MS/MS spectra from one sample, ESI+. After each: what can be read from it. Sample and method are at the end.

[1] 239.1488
73.0286 [6] C3H5O2+ / 84.9597 [4] /
86.0965 [5] / 89.0597 [100] C4H9O2+ /
111.0916 [4] / 133.0858 [37] /
177.1121 [3] / 195.1228 [7] C8H19O5+ /
222.1103 [4] / 239.1472 [5] C10H23O6+ (precursor)
Annotation: [M+H]+ of C10H22O6; probably pentaethylene glycol, OCCOCCOCCOCCOCCO or a near isomer. Estimated probability 0.79. Elutes at 1.0 min.
Ranked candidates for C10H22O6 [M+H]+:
pentaethylene glycol, OCCOCCOCCOCCOCCO 0.44
none of these 0.56

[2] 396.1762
70.0654 [32] C4H8N+ / 72.0810 [61] C4H10N+ /
74.0602 [43] C3H8NO+ / 84.0807 [28] C5H10N+ /
86.0964 [58] C5H12N+ / 120.0659 [49] C4H10NO3+ /
120.0806 [99] C8H10N+ / 136.0758 [98] C8H10NO+ /
186.1232 [32] C8H16N3O2+ / 187.1077 [52] C8H15N2O3+ /
203.1022 [44] C8H15N2O4+ / 249.1238 [45] C13H17N2O3+ /
251.1022 [74] C12H15N2O4+ / 351.1326 [100] C17H21NO7+•
Annotation: [M+H]+ of C18H25N3O7; a weak lead is Glu-Phe-Thr, CC(O)C(NC(=O)C(Cc1ccccc1)NC(=O)C(N)CCC(=O)O)C(=O)O or something close to it. Estimated probability 0.65. Elutes at 1.0 min.
Ranked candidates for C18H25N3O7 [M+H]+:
Glu-Phe-Thr, CC(O)C(NC(=O)C(Cc1ccccc1)NC(=O)C(N)CCC(=O)O)C(=O)O 0.65
Thr-Glu-Phe, CC(O)C(N)C(=O)NC(CCC(=O)O)C(=O)NC(Cc1ccccc1)C(=O)O 0.03
none of these 0.32

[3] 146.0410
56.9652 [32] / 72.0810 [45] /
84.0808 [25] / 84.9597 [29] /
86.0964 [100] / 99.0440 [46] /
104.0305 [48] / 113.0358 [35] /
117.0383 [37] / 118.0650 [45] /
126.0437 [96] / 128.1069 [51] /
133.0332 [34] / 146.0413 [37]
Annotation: Losses from the precursor: C2H2O to 104.0305. Small ions: 99.0440 C5H7O2+. No confident formula. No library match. Elutes at 0.8 min.

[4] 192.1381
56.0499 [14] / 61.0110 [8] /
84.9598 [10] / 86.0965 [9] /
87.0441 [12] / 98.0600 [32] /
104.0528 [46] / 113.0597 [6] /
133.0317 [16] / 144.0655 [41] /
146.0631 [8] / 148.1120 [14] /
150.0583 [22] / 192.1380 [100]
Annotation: Ion formula probably C12H18NO+. A better scan would help confirm this. Elutes at 0.9 min.

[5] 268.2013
69.0337 [5] C4H5O+ / 74.0603 [7] C3H8NO+ /
84.0809 [17] C5H10N+ / 86.0965 [20] C5H12N+ /
110.0713 [24] C5H8N3+ / 129.1022 [7] C6H13N2O+ /
130.0863 [9] C6H12NO2+ / 134.0964 [8] C9H12N+ /
141.1022 [11] C7H13N2O+ / 147.1127 [8] C6H15N2O2+ /
192.1016 [5] / 226.1495 [10] /
250.1593 [7] / 268.2016 [100] C14H26N3O2+ (precursor)
Annotation: Likely formula C14H25N3O2 ([M+H]+, ion C14H26N3O2+). A better scan would help confirm this. Estimated probability 0.70. Elutes at 1.0 min.

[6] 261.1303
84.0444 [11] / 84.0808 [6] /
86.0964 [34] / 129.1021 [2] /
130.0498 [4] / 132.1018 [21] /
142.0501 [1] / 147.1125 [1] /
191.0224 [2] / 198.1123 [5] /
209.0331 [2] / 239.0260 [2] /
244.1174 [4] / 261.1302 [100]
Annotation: Small ions: 132.1018 C6H14NO2+, 86.0964 C5H12N+, 84.0808 C5H10N+, 84.0444 C4H6NO+. Possible markers: 86.0964 (leucine or isoleucine immonium), 84.0808 (lysine or pipecolate immonium), 84.0444 (glutamate or glutamine fragment). No confident formula. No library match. Elutes at 1.0 min.

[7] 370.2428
84.0808 [10] C5H10N+ / 86.0964 [29] C5H12N+ /
89.0597 [100] / 95.0855 [7] C7H11+ /
110.0713 [14] C5H8N3+ / 114.0913 [10] C6H12NO+ /
131.1179 [14] C6H15N2O+ / 132.1019 [20] C6H14NO2+ /
133.0858 [66] / 135.1167 [6] C10H15+ /
147.1164 [10] C11H15+ / 161.1327 [8] C12H17+ /
177.1126 [10] / 239.1489 [65]
Annotation: Ion formula probably C17H32N5O4+. Another ion of the same compound would help confirm this. Estimated probability 0.68. Elutes at 0.8 min.

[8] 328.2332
70.0654 [6] / 72.0810 [8] /
73.0286 [4] C3H5O2+ / 84.0807 [6] /
86.0964 [11] / 87.0441 [6] C4H7O2+ /
89.0597 [100] C4H9O2+ / 103.0389 [16] C4H7O3+ /
133.0858 [58] / 177.1121 [19] C8H17O4+ /
193.0795 [6] / 195.1235 [4] C8H19O5+ /
283.1746 [52] C12H27O7+ / 310.1216 [7]
Annotation: Likely formula C14H30O7 ([M+NH4]+, ion C14H34NO7+). Estimated probability 0.86. Elutes at 1.0 min.
Ranked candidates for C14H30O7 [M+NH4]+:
CCOCCOCCOCCOCCOCCOCCO 0.53
none of these 0.47

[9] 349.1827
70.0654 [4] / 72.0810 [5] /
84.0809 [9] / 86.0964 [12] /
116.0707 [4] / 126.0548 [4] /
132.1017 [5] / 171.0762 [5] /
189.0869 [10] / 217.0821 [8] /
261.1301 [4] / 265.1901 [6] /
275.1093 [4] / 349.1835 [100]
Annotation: Small ions: 171.0762 C7H11N2O3+, 132.1017 C6H14NO2+, 126.0548 C6H8NO2+, 116.0707 C5H10NO2+, 86.0964 C5H12N+, 84.0809 C5H10N+, 72.0810 C4H10N+, 70.0654 C4H8N+. Possible markers: 86.0964 (leucine or isoleucine immonium), 84.0809 (lysine or pipecolate immonium), 70.0654 (proline immonium). Tentative formulas, best first: C12H25N6O6+ 0.21. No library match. Elutes at 1.1 min.

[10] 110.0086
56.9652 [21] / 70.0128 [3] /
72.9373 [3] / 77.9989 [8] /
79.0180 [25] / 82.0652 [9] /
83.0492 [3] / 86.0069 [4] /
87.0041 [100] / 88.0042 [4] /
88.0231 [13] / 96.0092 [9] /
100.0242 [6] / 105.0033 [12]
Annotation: Probably not a sample metabolite as such: magnesium adduct ion, MgC3H4NO2+. Estimated probability 0.94. Elutes at 0.8 min.

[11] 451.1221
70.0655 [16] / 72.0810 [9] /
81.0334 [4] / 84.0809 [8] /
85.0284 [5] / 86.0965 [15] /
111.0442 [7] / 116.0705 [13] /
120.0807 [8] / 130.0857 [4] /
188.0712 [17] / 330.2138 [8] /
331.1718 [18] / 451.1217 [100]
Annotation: Small ions: 120.0807 C8H10N+, 116.0705 C5H10NO2+, 111.0442 C6H7O2+, 86.0965 C5H12N+, 85.0284 C4H5O2+, 84.0809 C5H10N+, 81.0334 C5H5O+, 72.0810 C4H10N+, 70.0655 C4H8N+. Possible markers: 120.0807 (phenylalanine immonium), 86.0965 (leucine or isoleucine immonium), 84.0809 (lysine or pipecolate immonium). No confident formula. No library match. Elutes at 1.0 min.

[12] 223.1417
73.0286 [13] C3H5O2+ / 84.0809 [4] C5H10N+ /
85.0284 [5] C4H5O2+ / 86.0964 [8] C5H12N+ /
89.0597 [9] / 117.0545 [6] /
120.0807 [83] C8H10N+ / 121.0843 [5] /
136.0756 [6] C8H10NO+ / 166.0862 [42] /
176.9807 [7] / 177.1020 [15] /
199.9964 [6] / 223.1417 [100] C10H20N2NaO2+ (precursor)
Annotation: Likely formula C10H20N2O2 ([M+Na]+, ion C10H20N2NaO2+). Another ion of the same compound would help confirm this. Estimated probability 0.81. Elutes at 1.0 min.

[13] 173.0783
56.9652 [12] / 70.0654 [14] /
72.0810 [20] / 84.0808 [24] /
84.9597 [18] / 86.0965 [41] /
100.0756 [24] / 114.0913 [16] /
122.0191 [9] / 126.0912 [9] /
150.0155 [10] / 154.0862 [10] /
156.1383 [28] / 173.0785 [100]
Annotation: Small ions: 100.0756 C5H10NO+, 70.0654 C4H8N+. Possible markers: 70.0654 (proline immonium). No confident formula. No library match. Elutes at 0.9 min.

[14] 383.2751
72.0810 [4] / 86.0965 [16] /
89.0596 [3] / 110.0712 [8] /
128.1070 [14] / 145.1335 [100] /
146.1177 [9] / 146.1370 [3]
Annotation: Tentative formulas, best first: C17H39N2O7+ 0.69. If C17H39N2O7+: fragments: 146.1177 C7H16NO2+, 145.1335 C7H17N2O+, 128.1070 C7H14NO+, 86.0965 C5H12N+, 72.0810 C4H10N+. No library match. Elutes at 0.8 min.

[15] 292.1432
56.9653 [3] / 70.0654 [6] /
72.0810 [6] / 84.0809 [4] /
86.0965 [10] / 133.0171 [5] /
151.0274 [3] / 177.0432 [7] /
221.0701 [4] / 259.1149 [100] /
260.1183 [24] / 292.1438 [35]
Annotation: Small ions: 86.0965 C5H12N+, 72.0810 C4H10N+, 70.0654 C4H8N+. No confident formula. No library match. Elutes at 0.9 min.

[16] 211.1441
84.0808 [16] C5H10N+ / 86.0601 [21] C4H8NO+ /
86.0964 [19] C5H12N+ / 88.0757 [38] C4H10NO+ /
120.0808 [12] C8H10N+ / 124.0757 [43] C7H10NO+ /
138.0913 [30] C8H12NO+ / 139.0515 [31] /
148.1120 [54] C10H14N+ / 166.1227 [27] C10H16NO+ /
175.1230 [40] C11H15N2+ / 176.1070 [21] C11H14NO+ /
194.1174 [100] C11H16NO2+ / 211.1441 [58] C11H19N2O2+ (precursor)
Annotation: Ion formula C11H19N2O2+; adduct and structure open. A better scan would help confirm this. Estimated probability 0.97. Elutes at 0.8 min.

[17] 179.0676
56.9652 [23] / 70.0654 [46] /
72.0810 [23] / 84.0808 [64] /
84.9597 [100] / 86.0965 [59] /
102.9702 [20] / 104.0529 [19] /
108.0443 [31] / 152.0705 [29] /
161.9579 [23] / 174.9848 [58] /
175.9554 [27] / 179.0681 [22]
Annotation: Small ions: 108.0443 C6H6NO+. No confident formula. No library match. Elutes at 0.9 min.

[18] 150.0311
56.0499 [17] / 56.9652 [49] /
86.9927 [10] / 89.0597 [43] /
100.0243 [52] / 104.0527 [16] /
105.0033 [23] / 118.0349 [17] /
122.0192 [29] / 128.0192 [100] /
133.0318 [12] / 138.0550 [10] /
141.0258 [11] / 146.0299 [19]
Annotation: Small ions: 89.0597 C4H9O2+, 56.0499 C3H6N+. Possible markers: 89.0597 (polyethylene glycol unit). No confident formula. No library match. Elutes at 0.9 min.

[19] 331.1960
70.0654 [19] C4H8N+ / 72.0810 [88] C4H10N+ /
84.0809 [29] C5H10N+ / 86.0965 [77] C5H12N+ /
89.0597 [19] C4H9O2+ / 127.0865 [20] C6H11N2O+ /
129.1022 [34] C6H13N2O+ / 132.1019 [22] C6H14NO2+ /
141.1021 [22] C7H13N2O+ / 169.0971 [25] C8H13N2O2+ /
173.0921 [21] C7H13N2O3+ / 186.1236 [100] C8H16N3O2+ /
187.1077 [33] C8H15N2O3+ / 214.1186 [21] C9H16N3O3+
Annotation: Likely formula C14H26N4O5 ([M+H]+, ion C14H27N4O5+). Estimated probability 0.87. Elutes at 0.8 min.
Ranked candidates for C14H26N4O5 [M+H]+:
Gln-Ala-Ile, CCC(C)C(NC(=O)C(C)NC(=O)C(N)CCC(N)=O)C(=O)O 0.06
Gln-Ala-Leu, CC(C)CC(NC(=O)C(C)NC(=O)C(N)CCC(N)=O)C(=O)O 0.05
none of these 0.89

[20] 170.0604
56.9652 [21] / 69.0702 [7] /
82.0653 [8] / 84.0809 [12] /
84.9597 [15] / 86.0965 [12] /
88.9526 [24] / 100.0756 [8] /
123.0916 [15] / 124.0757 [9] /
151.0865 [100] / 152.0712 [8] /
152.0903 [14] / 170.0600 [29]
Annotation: Ion formula probably C11H8NO+. A better scan would help confirm this. Some main peaks are unassigned, so the spectrum may be mixed. Elutes at 0.8 min.

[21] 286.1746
70.0654 [27] C4H8N+ / 86.0965 [35] C5H12N+ /
87.0441 [100] C4H7O2+ / 89.0597 [22] C4H9O2+ /
100.0756 [14] C5H10NO+ / 116.0705 [30] C5H10NO2+ /
127.0865 [26] C6H11N2O+ / 131.0702 [21] C6H11O3+ /
133.0858 [11] / 155.0813 [16] C7H11N2O2+ /
169.1335 [9] C9H17N2O+ / 171.1490 [15] C9H19N2O+ /
173.0920 [19] C7H13N2O3+ / 219.1228 [18]
Annotation: Likely formula C13H23N3O4 ([M+H]+, ion C13H24N3O4+). Estimated probability 0.74. Elutes at 1.1 min.

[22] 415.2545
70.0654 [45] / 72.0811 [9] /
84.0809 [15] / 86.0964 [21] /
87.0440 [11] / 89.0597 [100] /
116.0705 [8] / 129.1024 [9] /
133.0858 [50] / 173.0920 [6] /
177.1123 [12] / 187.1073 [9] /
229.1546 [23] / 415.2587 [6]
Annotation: Small ions: 173.0920 C7H13N2O3+, 129.1024 C6H13N2O+, 116.0705 C5H10NO2+, 89.0597 C4H9O2+, 87.0440 C4H7O2+, 86.0964 C5H12N+, 84.0809 C5H10N+, 72.0811 C4H10N+, 70.0654 C4H8N+. Possible markers: 89.0597 (polyethylene glycol unit), 86.0964 (leucine or isoleucine immonium), 70.0654 (proline immonium). Tentative formulas, best first: C19H35N4O6+ 0.27. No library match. Elutes at 1.0 min.

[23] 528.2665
86.0963 [18] C5H12N+ / 110.0713 [39] C5H8N3+ /
111.0439 [16] C6H7O2+ / 131.0818 [19] C5H11N2O2+ /
159.0763 [25] C6H11N2O3+ / 221.1401 [17] C11H17N4O+ /
230.1384 [46] C11H20NO4+ / 234.1236 [100] C12H16N3O2+ /
235.1193 [15] C11H15N4O2+ / 251.1495 [26] /
349.1867 [19] / 359.1706 [17] C17H27O8+ /
444.2249 [17] C22H30N5O5+ / 474.2364 [16] C23H32N5O6+
Annotation: Likely formula C23H37N5O9 ([M+H]+, ion C23H38N5O9+). Estimated probability 0.79. Elutes at 0.8 min.
Ranked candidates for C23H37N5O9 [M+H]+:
CC(C)CC(NCC(=O)C(O)C(O)C(O)CO)C(=O)NC(Cc1cnc[nH]1)C(=O)N1CCCC1C(=O)O (in silico) 0.17
CCC(C)C(NCC(=O)C(O)C(O)C(O)CO)C(=O)NC(Cc1cnc[nH]1)C(=O)N1CCCC1C(=O)O (in silico) 0.03
none of these 0.80

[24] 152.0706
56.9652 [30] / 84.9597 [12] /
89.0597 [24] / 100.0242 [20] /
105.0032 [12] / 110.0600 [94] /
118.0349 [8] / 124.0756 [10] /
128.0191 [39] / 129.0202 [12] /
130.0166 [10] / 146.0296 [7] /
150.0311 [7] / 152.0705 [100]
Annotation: Likely formula C8H9NO2 ([M+H]+, ion C8H10NO2+). Elutes at 1.1 min.

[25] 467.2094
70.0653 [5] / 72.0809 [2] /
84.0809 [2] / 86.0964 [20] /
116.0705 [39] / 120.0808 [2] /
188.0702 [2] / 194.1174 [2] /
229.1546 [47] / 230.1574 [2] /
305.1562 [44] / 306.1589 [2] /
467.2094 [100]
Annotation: Losses from the precursor: C6H10O5 to 305.1562. Small ions: 116.0705 C5H10NO2+, 86.0964 C5H12N+, 84.0809 C5H10N+, 70.0653 C4H8N+. Possible markers: 86.0964 (leucine or isoleucine immonium). No confident formula. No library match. Elutes at 0.9 min.

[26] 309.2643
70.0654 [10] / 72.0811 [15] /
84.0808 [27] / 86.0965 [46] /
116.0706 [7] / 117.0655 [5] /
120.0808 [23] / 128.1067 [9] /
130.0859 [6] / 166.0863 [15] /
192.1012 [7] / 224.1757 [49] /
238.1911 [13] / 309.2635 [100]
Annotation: Small ions: 120.0808 C8H10N+, 86.0965 C5H12N+, 84.0808 C5H10N+, 72.0811 C4H10N+, 70.0654 C4H8N+. Possible markers: 120.0808 (phenylalanine immonium), 86.0965 (leucine or isoleucine immonium), 84.0808 (lysine or pipecolate immonium). Tentative formulas, best first: C17H33N4O+ 0.10. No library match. Elutes at 1.0 min.

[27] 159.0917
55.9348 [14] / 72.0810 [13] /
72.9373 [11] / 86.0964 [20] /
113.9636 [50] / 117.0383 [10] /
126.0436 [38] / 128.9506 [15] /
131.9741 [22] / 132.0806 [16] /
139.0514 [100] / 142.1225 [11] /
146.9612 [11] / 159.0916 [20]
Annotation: Ion formula probably C10H11N2+. A better scan would help confirm this. Some main peaks are unassigned, so the spectrum may be mixed. Elutes at 0.9 min.

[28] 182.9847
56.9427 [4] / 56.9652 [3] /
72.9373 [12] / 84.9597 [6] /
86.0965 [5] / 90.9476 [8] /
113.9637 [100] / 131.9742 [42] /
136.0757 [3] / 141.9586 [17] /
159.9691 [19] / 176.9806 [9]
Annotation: Reads as inorganic or metal-containing ion. Estimated probability 0.80. Elutes at 0.9 min.

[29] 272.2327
70.0654 [14] C4H8N+ / 72.0810 [14] C4H10N+ /
84.0809 [9] C5H10N+ / 84.9597 [13] /
86.0965 [18] C5H12N+ / 87.0441 [26] C4H7O2+ /
114.0913 [100] C6H12NO+ / 116.0706 [25] C5H10NO2+ /
128.1069 [35] C7H14NO+ / 129.1022 [11] C6H13N2O+ /
142.1226 [10] C8H16NO+ / 192.9106 [15] /
215.0892 [9] / 272.2327 [92] C14H30N3O2+ (precursor)
Annotation: Ion formula probably C14H30N3O2+. Estimated probability 0.82. Elutes at 1.0 min.

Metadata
Source: Homo sapiens
MS platform: Q Exactive
Study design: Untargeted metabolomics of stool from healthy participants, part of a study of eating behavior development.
Extract: ethanol-water (9:1)
Method: C18 RP-UHPLC, Q Exactive, positive mode
Clinical group: healthy
Material: stool
Study: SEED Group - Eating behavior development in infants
Keywords: Metabolomics
Accession: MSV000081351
